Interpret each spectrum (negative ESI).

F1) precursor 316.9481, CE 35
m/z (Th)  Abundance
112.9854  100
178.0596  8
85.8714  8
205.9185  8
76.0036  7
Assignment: Likely inorganic or metal-containing ion. Eluted at 788 s.

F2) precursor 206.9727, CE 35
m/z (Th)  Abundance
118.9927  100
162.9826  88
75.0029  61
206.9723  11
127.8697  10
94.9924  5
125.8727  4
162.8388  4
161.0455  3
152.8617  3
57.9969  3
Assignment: Likely inorganic or metal-containing ion. This scan alone may not settle the call. Eluted at 789 s.

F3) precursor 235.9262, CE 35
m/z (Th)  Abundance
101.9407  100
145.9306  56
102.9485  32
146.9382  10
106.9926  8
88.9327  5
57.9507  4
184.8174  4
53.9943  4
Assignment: Likely inorganic or metal-containing ion. Eluted at 789 s.

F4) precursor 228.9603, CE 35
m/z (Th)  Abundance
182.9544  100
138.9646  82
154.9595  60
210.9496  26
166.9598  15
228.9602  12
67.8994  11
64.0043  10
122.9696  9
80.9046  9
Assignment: Likely inorganic or metal-containing ion. Eluted at 789 s.

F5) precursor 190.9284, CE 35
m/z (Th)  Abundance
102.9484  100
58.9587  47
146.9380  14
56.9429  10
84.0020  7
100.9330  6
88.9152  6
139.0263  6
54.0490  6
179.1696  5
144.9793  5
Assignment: Likely inorganic or metal-containing ion. Eluted at 789 s.

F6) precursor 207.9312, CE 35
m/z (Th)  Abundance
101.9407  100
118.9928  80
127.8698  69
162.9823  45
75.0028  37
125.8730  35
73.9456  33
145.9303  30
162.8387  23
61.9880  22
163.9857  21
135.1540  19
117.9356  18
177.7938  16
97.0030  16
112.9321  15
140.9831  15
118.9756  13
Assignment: Likely inorganic or metal-containing ion. Eluted at 789 s.

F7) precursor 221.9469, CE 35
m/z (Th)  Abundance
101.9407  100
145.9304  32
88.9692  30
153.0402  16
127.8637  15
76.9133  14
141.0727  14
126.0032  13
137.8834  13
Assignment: Likely inorganic or metal-containing ion. Eluted at 790 s.

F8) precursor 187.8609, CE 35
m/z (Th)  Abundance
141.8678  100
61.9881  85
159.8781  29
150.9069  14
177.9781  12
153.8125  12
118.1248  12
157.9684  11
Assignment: Likely inorganic or metal-containing ion. This scan alone may not settle the call. Eluted at 790 s.

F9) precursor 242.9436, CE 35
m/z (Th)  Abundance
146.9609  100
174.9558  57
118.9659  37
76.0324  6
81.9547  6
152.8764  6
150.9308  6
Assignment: Likely inorganic or metal-containing ion. This scan alone may not settle the call. Eluted at 790 s.

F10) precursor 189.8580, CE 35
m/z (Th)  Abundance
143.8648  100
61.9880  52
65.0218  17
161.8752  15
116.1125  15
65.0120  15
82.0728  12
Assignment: Likely inorganic or metal-containing ion. This scan alone may not settle the call. Eluted at 790 s.

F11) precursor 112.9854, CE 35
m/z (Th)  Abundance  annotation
68.9955  100  CF3- (CO2 lost)
84.9904  4
Assignment: [M-H]- of C2HF3O2; best candidate, uncertain: Trifluoroacetic acid, O=C(O)C(F)(F)F. Eluted at 791 s.
Candidates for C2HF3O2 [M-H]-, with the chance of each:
0.60 Trifluoroacetic acid, O=C(O)C(F)(F)F
0.40 not listed

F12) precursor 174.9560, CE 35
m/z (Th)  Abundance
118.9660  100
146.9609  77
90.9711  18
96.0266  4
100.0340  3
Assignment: Likely calcium adduct ion: CaC3H3O6-. Eluted at 791 s.

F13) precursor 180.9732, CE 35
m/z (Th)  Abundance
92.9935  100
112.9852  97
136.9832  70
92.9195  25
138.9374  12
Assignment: Likely inorganic or metal-containing ion. Eluted at 792 s.

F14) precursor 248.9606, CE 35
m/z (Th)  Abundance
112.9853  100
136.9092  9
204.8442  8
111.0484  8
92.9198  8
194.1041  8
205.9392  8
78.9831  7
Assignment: Likely inorganic or metal-containing ion. This scan alone may not settle the call. Eluted at 793 s.

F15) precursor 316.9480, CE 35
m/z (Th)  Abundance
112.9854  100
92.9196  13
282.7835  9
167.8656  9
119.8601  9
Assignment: Likely inorganic or metal-containing ion. Eluted at 793 s.

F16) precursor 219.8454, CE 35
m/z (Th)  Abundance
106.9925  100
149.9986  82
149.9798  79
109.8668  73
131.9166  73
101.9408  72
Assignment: Likely inorganic or metal-containing ion. Eluted at 794 s.

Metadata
Sample origin: Vibrio cholerae
Acquired on: Thermo Fusion Orbitrap
Study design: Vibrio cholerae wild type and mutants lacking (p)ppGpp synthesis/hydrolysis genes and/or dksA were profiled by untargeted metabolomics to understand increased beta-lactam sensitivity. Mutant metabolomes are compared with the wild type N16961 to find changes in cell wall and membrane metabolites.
Material: bacterial cells
Strain: N16961 background
Method: rp neg
This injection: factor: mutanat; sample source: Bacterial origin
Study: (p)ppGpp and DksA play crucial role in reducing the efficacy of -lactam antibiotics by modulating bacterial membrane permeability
